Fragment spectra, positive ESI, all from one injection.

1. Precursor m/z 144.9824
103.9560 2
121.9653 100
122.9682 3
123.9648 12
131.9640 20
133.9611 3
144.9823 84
Likely inorganic or metal-containing ion. Observed at 856 s.

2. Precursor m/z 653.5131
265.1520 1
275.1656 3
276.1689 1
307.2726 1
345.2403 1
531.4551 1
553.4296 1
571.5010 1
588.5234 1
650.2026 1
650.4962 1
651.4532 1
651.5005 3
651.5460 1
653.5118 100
Best ion formula, uncertain: C40H70NaO5+. This ion alone may not settle the call. Observed at 858 s.

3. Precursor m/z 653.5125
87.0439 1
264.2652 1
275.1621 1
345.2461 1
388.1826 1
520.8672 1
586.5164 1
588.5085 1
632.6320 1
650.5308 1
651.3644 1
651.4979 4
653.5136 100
Best ion formula, uncertain: C40H70NaO5+. This ion alone may not settle the call. Observed at 860 s.

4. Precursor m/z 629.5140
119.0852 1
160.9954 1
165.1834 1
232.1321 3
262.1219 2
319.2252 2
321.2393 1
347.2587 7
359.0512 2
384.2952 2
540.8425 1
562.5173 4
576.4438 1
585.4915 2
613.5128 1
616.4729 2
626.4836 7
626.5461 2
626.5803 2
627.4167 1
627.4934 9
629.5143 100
Best ion formula, uncertain: C38H70NaO5+. Observed at 860 s.

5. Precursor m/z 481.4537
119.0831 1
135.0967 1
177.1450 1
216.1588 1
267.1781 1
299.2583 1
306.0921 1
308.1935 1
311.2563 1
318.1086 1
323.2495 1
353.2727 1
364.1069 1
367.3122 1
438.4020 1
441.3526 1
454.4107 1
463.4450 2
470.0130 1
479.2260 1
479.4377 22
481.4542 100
Ranked ion formulas (unconfirmed): C33H57N2+ (score 0.53, explains 24%). Top candidate: [M+H]+ of C33H56N2. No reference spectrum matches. Observed at 861 s.

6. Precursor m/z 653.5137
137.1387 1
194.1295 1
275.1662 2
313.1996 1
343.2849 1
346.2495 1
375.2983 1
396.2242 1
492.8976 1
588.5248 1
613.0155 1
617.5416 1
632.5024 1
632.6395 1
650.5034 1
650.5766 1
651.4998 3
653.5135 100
Best ion formula, uncertain: C40H70NaO5+. This ion alone may not settle the call. Observed at 862 s.

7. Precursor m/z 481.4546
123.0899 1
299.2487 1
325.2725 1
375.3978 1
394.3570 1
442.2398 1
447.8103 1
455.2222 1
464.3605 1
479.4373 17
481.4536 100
Ranked ion formulas (unconfirmed): C33H57N2+ (score 0.45, explains 56%). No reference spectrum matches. Observed at 862 s.

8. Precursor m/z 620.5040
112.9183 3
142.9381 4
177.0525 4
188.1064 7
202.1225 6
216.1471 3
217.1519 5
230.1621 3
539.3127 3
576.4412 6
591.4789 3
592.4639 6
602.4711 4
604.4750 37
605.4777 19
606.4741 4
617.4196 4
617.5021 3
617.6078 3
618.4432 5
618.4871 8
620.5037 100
Ranked ion formulas (unconfirmed): C41H66NO3+ (score 0.26, explains 51%). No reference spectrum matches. Observed at 862 s.

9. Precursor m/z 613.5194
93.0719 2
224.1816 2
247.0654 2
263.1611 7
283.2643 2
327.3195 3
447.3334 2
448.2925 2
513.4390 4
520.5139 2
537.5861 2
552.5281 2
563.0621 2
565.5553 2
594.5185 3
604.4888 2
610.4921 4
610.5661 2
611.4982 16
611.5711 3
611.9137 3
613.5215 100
Best ion formula, uncertain: C40H69O4+. A better scan would help confirm this. Observed at 862 s.

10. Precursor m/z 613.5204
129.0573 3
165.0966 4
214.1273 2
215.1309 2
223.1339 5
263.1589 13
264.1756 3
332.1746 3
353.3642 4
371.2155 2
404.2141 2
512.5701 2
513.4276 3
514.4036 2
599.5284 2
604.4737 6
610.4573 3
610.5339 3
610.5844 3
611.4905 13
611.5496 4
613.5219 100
Best ion formula, uncertain: C40H69O4+. Observed at 865 s.

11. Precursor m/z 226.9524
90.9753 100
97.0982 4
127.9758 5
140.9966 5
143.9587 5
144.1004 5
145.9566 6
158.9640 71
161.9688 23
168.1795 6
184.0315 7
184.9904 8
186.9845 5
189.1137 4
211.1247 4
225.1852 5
Likely inorganic or metal-containing ion. Observed at 871 s.

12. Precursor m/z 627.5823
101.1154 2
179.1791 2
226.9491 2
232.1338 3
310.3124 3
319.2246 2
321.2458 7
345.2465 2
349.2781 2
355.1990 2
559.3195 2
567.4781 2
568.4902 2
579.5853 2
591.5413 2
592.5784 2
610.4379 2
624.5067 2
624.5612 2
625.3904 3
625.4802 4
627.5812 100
No formula scored well. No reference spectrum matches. Observed at 872 s.

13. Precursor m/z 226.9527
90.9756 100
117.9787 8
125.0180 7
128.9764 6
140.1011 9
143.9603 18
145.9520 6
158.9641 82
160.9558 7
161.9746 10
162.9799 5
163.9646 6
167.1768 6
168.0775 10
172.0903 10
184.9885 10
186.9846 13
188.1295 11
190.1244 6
Reads as salt cluster ion (C3HO4F3Na3+). Observed at 873 s.

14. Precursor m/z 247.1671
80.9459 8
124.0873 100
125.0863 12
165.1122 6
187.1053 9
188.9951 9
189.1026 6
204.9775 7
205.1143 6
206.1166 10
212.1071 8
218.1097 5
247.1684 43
Best ion formula, uncertain: C12H19N6+. A better scan would help confirm this. Observed at 873 s.
Peak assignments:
- 124.0873: C6H10N3+
- 247.1684: C12H19N6+ precursor

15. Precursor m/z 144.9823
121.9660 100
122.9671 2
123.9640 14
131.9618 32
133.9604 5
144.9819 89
Likely inorganic or metal-containing ion. Observed at 873 s.

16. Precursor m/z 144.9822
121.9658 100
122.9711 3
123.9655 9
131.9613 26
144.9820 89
Likely inorganic or metal-containing ion. Observed at 875 s.

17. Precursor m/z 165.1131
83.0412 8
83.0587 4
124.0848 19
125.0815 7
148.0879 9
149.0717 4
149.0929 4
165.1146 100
Ion formula C8H13N4+; adduct and structure open. A better scan would help confirm this. Observed at 875 s.

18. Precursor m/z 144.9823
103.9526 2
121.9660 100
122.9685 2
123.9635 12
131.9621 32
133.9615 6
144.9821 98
Likely inorganic or metal-containing ion. Observed at 876 s.

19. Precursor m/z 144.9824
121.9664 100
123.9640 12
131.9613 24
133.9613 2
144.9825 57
Likely inorganic or metal-containing ion. Observed at 877 s.

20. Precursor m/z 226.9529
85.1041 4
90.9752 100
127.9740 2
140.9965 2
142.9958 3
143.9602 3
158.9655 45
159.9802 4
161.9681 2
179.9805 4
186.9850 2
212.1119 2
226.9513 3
Likely inorganic or metal-containing ion. Observed at 877 s.

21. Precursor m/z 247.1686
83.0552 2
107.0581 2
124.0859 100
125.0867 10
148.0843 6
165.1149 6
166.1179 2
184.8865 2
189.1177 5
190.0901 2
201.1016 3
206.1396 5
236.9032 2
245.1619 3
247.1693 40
Best ion formula, uncertain: C12H19N6+. A better scan would help confirm this. Observed at 877 s.
Peak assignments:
- 124.0859: C6H10N3+
- 206.1396: C10H16N5+
- 247.1693: C12H19N6+ precursor

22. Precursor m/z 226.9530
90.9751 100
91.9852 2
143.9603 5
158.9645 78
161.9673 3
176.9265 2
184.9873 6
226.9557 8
Likely inorganic or metal-containing ion. Observed at 879 s.

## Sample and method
Organism or sample type: Mus musculus
Instrument: maXis
Preparation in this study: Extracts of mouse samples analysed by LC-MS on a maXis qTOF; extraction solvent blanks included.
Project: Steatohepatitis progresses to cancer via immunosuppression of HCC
Tags: HCC, NAFLD, NASH
